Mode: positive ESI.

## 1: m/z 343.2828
TOP (above 70% of base peak): 251.2351 [C17H31O+ loss of C3H8O3]. HIGH (30-70%): 233.2224, 325.2703 [C20H37O3+ loss of H2O]. MID (10-30%): 252.2379, 234.2289, 269.2463 [C17H33O2+ loss of C3H6O2], 118.0868, 343.2837 [C20H39O4+ (precursor)], 163.0787, 95.0867, 307.2644. LOW (below 10%): 326.2752, 177.1646, 195.1686, 107.0856 [C8H11+], 121.1030, 137.1300, 111.0821, 97.0723, 341.2264, 109.0983, 182.1743, 308.2528, 177.1242, 341.1566, 75.0440 [C3H7O2+], 168.1459, 327.0969.
Tentatively the lipid MG 17:1 (C20H38O4, [M+H]+). This scan alone may not settle the call. RT = 426 s

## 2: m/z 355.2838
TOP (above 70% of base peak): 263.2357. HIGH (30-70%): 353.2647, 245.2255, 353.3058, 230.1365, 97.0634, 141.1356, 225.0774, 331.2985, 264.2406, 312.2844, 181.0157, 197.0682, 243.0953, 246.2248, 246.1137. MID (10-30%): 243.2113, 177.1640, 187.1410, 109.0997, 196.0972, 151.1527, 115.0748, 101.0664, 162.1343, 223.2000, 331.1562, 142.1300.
Tentatively the lipid MG 18:2 (C21H38O4, [M+H]+). Much of the strong signal is not assigned to this ion. RT = 428 s

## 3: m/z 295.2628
TOP (above 70% of base peak): 237.2222, 255.2302 [C16H31O2+ loss of C3H4]. HIGH (30-70%): 219.2079 [C16H27+ loss of C3H8O2]. MID (10-30%): 238.2229, 199.1672 [C12H23O2+ loss of C7H12], 256.2366, 129.0905 [C7H13O2+], 185.1548, 249.2294, 139.1084, 149.1317 [C11H17+], 107.0831, 181.1521. LOW (below 10%): 171.1379 [C10H19O2+], 95.0867, 111.1179, 231.2121, 135.1195, 157.1150, 213.1880, 144.1106, 220.2160, 154.1301, 207.1986, 121.0991, 150.1330, 217.1664, 250.1477.
Best ion formula, uncertain: C19H35O2+. This scan alone may not settle the call. RT = 428 s

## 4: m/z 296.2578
TOP (above 70% of base peak): 237.2198 [C16H29O+ loss of C2H5NO], 255.2298 [C16H31O2+ loss of C2H3N]. HIGH (30-70%): 219.2128, 238.2224, 171.1336. MID (10-30%): 185.1537 [C11H21O2+], 256.2329, 149.1316 [C11H17+], 199.1704, 220.2096, 163.1487, 123.1159 [C9H15+], 109.0996 [C8H13+], 157.1211 [C9H17O2+], 95.0834, 153.1298, 167.1455, 97.0968, 181.1565 [C12H21O+], 139.1137, 189.1630. LOW (below 10%): 121.0986, 249.2217 [C17H29O+ loss of CH5NO], 111.0760, 245.2245, 135.1181, 150.1344, 85.0673.
Best ion formula, uncertain: C18H34NO2+. This scan alone may not settle the call. RT = 429 s

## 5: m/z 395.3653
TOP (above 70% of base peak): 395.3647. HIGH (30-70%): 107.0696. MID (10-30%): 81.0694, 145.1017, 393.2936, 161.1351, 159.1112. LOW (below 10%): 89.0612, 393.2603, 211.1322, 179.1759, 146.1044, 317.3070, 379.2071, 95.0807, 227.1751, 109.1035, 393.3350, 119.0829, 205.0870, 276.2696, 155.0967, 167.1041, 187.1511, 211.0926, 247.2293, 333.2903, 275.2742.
Composition C29H47+; not identified further. This scan alone may not settle the call. RT = 430 s

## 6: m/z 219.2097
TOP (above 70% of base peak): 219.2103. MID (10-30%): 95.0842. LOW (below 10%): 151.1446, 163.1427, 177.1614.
Composition C16H27+; not identified further. RT = 430 s

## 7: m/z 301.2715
TOP (above 70% of base peak): 283.2618 [C18H35O2+ loss of H2O]. HIGH (30-70%): 237.2203 [C16H29O+ loss of C2H8O2]. MID (10-30%): 219.2083 [C16H27+ loss of C2H10O3], 95.0832, 284.2611. LOW (below 10%): 177.1683, 253.2196, 121.1005 [C9H13+], 238.2231, 272.2288, 267.2364, 271.2274 [C16H31O3+ loss of C2H6], 111.1173 [C8H15+], 299.2566, 98.1050, 254.2169, 197.1492, 114.0998, 265.2545, 213.1924, 157.1180, 115.0756 [C6H11O2+], 268.2356, 113.0897, 125.0938, 127.1140, 206.2003, 97.0633.
Best ion formula, uncertain: C18H37O3+. This scan alone may not settle the call. RT = 431 s.
Candidates for C18H36O3 [M+H]+, with the chance of each: 2-hydroxyoctadecanoate, CCCCCCCCCCCCCCCCC(O)C(=O)O 16%; 8-hydroxyoctadecanoic acid, CCCCCCCCCCC(O)CCCCCCC(=O)O 5%; ethyl 11-hydroxyhexadecanoate, CCCCCC(O)CCCCCCCCCC(=O)OCC 5%; methyl 15-methoxyhexadecanoate, COC(=O)CCCCCCCCCCCCCC(C)OC 4%; other 70%

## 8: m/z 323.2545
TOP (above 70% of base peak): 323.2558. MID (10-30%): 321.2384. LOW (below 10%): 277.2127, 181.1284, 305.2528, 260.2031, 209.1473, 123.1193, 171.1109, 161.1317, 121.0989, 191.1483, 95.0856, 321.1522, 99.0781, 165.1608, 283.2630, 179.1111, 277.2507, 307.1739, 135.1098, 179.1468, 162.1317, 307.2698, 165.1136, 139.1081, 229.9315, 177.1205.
Composition C20H35O3+; not identified further. This scan alone may not settle the call. RT = 432 s

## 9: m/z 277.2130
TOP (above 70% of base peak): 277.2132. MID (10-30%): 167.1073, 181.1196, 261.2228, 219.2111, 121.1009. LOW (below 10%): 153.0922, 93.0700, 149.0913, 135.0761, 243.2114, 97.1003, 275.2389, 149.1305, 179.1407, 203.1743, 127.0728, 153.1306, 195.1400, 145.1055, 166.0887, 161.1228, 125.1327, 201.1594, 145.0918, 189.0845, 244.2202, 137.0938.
Best ion formula, uncertain: C16H30NaO2+. This scan alone may not settle the call. RT = 433 s

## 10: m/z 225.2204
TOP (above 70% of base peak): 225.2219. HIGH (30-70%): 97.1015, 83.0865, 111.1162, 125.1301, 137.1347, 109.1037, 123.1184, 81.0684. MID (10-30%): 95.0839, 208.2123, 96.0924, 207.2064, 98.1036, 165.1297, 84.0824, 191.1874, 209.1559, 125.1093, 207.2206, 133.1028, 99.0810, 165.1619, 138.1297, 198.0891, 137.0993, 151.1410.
By mass alone: 111.1162 C8H15+, 99.0810 C6H11O+, 97.1015 C7H13+. RT = 435 s

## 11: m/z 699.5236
TOP (above 70% of base peak): 699.5227 [C36H75O12+ (precursor)]. HIGH (30-70%): 177.1115 [C8H17O4+]. MID (10-30%): 133.0867, 285.2752 [C18H37O2+], 503.2997 [C22H47O12+], 269.2440 [C17H33O2+], 697.4360, 329.3044 [C20H41O3+], 265.1633 [C12H25O6+]. LOW (below 10%): 221.1407, 327.1963 [C21H27O3+], 696.4518, 309.1831 [C21H25O2+], 479.3947 [C26H55O7+], 286.2771, 683.4991, 131.0710, 117.0881, 171.1192, 459.2892, 371.2177 [C23H31O4+], 441.2534, 293.2073 [C18H29O3+], 207.1370 [C13H19O2+], 504.3073, 263.1424 [C19H19O+], 515.3484, 167.1046 [C10H15O2+].
Best ion formula, uncertain: C36H75O12+. RT = 436 s.
Candidates for C36H74O12 [M+H]+, with the chance of each: CCCCCCCCCCCCCCOCCOCCOCCOCCOCCOCCOCCOCCOCCOCCOCCO 19%; other 81%

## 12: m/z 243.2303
TOP (above 70% of base peak): 243.2310 [C15H31O2+ (precursor)]. LOW (below 10%): 101.0586 [C5H9O2+], 103.0751 [C5H11O2+], 109.1011 [C8H13+], 223.2033, 83.0483 [C5H7O+], 225.2141, 89.0595, 192.1823, 95.0839 [C7H11+], 113.1302, 117.0900 [C6H13O2+], 115.0747 [C6H11O2+], 207.2105 [C15H27+ loss of 2 H2O], 137.1319, 123.1187, 208.2167, 83.0851 [C6H11+], 111.1132, 196.1812, 241.2100, 93.0673, 110.1064, 167.1442, 135.1165, 209.1512, 131.1021, 139.1079.
Tentatively the lipid FA 14:0 methyl ester (C15H30O2, [M+H]+). RT = 436 s

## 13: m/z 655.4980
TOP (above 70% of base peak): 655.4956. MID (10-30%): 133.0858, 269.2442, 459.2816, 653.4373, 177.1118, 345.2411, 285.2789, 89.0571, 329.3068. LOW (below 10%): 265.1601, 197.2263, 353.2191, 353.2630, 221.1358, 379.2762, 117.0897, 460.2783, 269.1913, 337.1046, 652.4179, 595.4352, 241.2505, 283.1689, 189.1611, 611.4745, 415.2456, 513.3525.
C34H71O11+; most likely C34H70O11 as [M+H]+. No structure assigned. RT = 437 s

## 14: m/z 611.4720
TOP (above 70% of base peak): 611.4695 [C32H67O10+ (precursor)]. HIGH (30-70%): 177.1107 [C8H17O4+], 133.0848 [C6H13O3+]. MID (10-30%): 415.2508 [C18H39O10+], 285.2752 [C18H37O2+], 221.1362 [C10H21O5+], 329.2995, 269.2454 [C17H33O2+], 89.0596 [C4H9O2+]. LOW (below 10%): 117.0906 [C6H13O2+], 265.1649 [C12H25O6+], 416.2587, 335.2544 [C21H35O3+], 327.2010 [C14H31O8+], 283.1773, 197.2206, 178.1113, 353.2077, 609.3862, 286.2787, 309.1833, 397.2519, 541.4269, 371.2166, 270.2402, 239.1479 [C10H23O6+], 309.2390 [C19H33O3+], 97.0992.
Tentatively CCCCCCCCCCCCCCOCCOCCOCCOCCOCCOCCOCCOCCOCCO or a related isomer (C32H66O10, [M+H]+). Likely class: Organooxygen compounds. RT = 438 s.
Candidates for C32H66O10 [M+H]+, with the chance of each: CCCCCCCCCCCCCCOCCOCCOCCOCCOCCOCCOCCOCCOCCO 68%; other 32%

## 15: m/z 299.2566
TOP (above 70% of base peak): 237.2197 [C16H29O+ loss of C2H6O2]. HIGH (30-70%): 219.2089 [C16H27+ loss of C2H8O3], 299.2532 [C18H35O3+ (precursor)], 283.2644. MID (10-30%): 271.2247 [C16H31O3+ loss of C2H4], 123.1153 [C9H15+], 109.1000 [C8H13+], 163.1452, 256.2355, 149.1316 [C11H17+], 297.2780. LOW (below 10%): 135.1183, 95.0814, 139.1086, 185.1484, 253.2146 [C16H29O2+ loss of C2H6O], 252.2380, 107.0827, 93.0718, 251.2388, 97.0657, 238.2298, 239.2417, 255.2313 [C16H31O2+ loss of C2H4O], 207.2129, 227.1922, 97.1008 [C7H13+], 221.2211.
Composition C18H35O3+; not identified further. This scan alone may not settle the call. RT = 438 s

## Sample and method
Source: Homo sapiens
Acquired on: maXis
Preparation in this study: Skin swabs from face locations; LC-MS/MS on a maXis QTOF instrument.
Time: day 1, 4 hours after first use
Material: facial skin swab
Treatment: Colgate facial cleanser
Dataset: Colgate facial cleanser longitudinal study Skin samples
Tags: Facial cleanser, skin, temporal
Accession: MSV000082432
